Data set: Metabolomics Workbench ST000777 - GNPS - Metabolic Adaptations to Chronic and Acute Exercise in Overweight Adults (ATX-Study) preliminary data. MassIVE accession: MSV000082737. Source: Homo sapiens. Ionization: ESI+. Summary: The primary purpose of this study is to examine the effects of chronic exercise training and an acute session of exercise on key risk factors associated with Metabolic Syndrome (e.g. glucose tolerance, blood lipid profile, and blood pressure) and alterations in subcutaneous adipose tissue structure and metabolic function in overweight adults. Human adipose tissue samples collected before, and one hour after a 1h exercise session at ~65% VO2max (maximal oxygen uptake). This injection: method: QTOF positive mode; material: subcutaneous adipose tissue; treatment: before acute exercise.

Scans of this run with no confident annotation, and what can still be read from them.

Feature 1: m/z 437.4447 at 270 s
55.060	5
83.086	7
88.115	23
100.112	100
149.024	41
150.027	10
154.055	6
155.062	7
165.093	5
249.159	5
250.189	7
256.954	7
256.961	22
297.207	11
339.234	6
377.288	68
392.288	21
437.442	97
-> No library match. Formula: undetermined. By mass alone: 100.112 C6H14N+, 83.086 C6H11+.

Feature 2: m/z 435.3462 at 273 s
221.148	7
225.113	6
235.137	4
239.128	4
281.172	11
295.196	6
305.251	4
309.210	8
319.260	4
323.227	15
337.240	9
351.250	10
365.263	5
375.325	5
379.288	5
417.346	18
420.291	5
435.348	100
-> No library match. Formula: undetermined. Neutral losses: C2H4O2 to 375.325.

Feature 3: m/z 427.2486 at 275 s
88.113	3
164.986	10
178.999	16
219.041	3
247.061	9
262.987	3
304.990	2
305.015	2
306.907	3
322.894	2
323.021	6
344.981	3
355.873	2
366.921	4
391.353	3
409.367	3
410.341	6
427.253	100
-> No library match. Formula: undetermined. By mass alone: 88.113 C5H14N+.

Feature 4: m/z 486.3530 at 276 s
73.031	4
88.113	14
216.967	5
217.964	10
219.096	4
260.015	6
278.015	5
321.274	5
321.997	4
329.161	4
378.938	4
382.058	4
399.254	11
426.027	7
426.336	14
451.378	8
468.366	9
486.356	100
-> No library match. Formula: undetermined. Neutral losses: C2H4O2 to 426.336. By mass alone: 88.113 C5H14N+.

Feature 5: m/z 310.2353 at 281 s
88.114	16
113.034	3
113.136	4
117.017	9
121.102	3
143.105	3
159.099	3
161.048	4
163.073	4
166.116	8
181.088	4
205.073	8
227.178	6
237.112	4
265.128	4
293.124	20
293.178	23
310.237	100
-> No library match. Formula: undetermined.

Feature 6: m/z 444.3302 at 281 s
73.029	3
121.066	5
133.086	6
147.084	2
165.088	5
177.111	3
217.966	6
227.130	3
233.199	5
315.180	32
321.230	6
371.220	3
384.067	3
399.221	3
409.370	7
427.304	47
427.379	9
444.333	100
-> Best ion formula, uncertain: C24H46NO6+.
Peaks:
73.029 C3H5O2+
121.066 C8H9O+
315.180 C16H27O6+ (loss of C8H19N)
427.304 C24H43O6+ (loss of NH3)
444.333 C24H46NO6+ (precursor)

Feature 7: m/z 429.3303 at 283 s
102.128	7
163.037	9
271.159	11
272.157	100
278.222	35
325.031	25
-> Best ion formula, uncertain: C26H46NaO3+. This ion alone may not settle the call.

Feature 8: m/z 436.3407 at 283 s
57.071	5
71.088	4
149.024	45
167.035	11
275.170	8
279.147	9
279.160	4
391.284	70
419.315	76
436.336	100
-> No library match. Formula: undetermined. Neutral losses: NH3 to 419.315, C2H7N to 391.284. By mass alone: 57.071 C4H9+.

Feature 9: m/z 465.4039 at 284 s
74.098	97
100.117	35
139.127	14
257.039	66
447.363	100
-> Best ion formula, uncertain: C28H53N2O3+.

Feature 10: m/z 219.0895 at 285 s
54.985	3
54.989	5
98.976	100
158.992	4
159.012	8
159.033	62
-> Reads as metal adduct ion.

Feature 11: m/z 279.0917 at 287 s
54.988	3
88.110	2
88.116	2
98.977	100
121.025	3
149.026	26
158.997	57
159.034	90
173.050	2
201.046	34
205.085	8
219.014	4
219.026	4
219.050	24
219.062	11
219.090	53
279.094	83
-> Reads as metal adduct ion.

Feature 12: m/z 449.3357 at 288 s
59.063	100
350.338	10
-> Best ion formula, uncertain: C29H46NaO2+. This ion alone may not settle the call.

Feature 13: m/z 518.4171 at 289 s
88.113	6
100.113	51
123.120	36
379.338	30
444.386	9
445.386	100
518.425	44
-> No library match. Formula: undetermined. By mass alone: 100.113 C6H14N+, 88.113 C5H14N+.

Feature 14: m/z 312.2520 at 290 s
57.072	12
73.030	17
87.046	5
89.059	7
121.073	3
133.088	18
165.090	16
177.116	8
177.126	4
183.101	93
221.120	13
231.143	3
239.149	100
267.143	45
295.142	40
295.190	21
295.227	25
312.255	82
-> The ion is C18H34NO3+.

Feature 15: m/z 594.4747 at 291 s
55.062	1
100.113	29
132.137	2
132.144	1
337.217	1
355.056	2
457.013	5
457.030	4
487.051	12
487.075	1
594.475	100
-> Best ion formula, uncertain: C35H64NO6+. This scan alone may not settle the call.

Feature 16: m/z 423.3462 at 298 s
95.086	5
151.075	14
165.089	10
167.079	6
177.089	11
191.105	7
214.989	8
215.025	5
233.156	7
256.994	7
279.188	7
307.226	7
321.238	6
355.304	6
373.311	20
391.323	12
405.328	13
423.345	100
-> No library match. Formula: undetermined. Neutral losses: CH4O to 391.323. By mass alone: 95.086 C7H11+.

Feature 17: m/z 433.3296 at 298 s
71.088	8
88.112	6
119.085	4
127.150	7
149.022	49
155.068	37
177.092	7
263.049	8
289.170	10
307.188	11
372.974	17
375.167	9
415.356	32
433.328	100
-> Best ion formula, uncertain: C27H45O4+.

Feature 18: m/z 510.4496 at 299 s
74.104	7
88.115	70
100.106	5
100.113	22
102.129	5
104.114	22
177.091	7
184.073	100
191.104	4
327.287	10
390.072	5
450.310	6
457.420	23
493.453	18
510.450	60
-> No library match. Formula: undetermined. By mass alone: 102.129 C6H16N+, 100.113 C6H14N+.

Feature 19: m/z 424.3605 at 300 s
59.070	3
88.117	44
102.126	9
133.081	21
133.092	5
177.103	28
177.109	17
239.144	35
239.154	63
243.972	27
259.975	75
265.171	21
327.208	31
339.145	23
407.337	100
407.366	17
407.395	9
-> Tentatively Laureth-5, CCCCCCCCCCCCOCCOCCOCCOCCOCCO or a related isomer (C22H46O6, [M+NH4]+).

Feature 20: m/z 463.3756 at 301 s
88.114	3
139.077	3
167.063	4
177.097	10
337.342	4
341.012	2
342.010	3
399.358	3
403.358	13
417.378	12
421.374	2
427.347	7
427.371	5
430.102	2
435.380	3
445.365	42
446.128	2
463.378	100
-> Best ion formula, uncertain: C29H51O4+. This ion alone may not settle the call.
Peaks:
403.358 C27H47O2+ (loss of C2H4O2)
445.365 C29H49O3+ (loss of H2O)
463.378 C29H51O4+ (precursor)

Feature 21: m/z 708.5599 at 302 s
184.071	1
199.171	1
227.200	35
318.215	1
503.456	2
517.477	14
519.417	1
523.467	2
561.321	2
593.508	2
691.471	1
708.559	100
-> Best ion formula, uncertain: C38H78NO10+. The call may need more than this one scan.
Candidates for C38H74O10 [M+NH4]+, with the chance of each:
CCCCCCCCCCCC(=O)OCCOCCOCCOCCOCCOCCOCCOC(=O)CCCCCCCCCCC (18%)
CCCCCCCCCCCCCCCC(=O)OCCOCCOCCOCCOCCOCCOCCOC(=O)CCCCCCC (15%)
none of these (67%)
Peaks:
227.200 C14H27O2+
708.559 C38H78NO10+ (precursor)

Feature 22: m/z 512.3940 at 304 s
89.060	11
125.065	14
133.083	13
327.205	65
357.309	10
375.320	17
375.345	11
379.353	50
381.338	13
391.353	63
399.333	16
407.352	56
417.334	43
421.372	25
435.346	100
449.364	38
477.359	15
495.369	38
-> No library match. Formula: undetermined. Neutral losses: NH3 to 495.369, H2O + NH3 to 477.359. By mass alone: 89.060 C4H9O2+.

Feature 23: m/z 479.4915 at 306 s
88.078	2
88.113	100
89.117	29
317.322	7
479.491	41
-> Ion C31H63N2O+, likely [M+H]+ of C31H62N2O; structure open. This scan alone may not settle the call.
Candidates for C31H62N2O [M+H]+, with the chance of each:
CCCCCCCCCCCCCCCCCCCCCC(=O)NC1CC(C)(C)NC(C)(C)C1 (in silico) (17%)
none of these (83%)
Peaks:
88.113 C5H14N+
479.491 C31H63N2O+ (precursor)

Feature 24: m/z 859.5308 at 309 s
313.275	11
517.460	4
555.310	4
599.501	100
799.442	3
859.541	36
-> Ion C45H80O13P+, likely [M+H]+ of C45H79O13P; structure open.
Peaks:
313.275 C19H37O3+
859.541 C45H80O13P+ (precursor)

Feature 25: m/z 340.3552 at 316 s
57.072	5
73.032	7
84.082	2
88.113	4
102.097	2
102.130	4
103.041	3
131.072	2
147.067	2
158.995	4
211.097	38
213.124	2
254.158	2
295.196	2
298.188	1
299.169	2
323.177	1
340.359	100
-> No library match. Formula: undetermined. By mass alone: 88.113 C5H14N+, 84.082 C5H10N+.
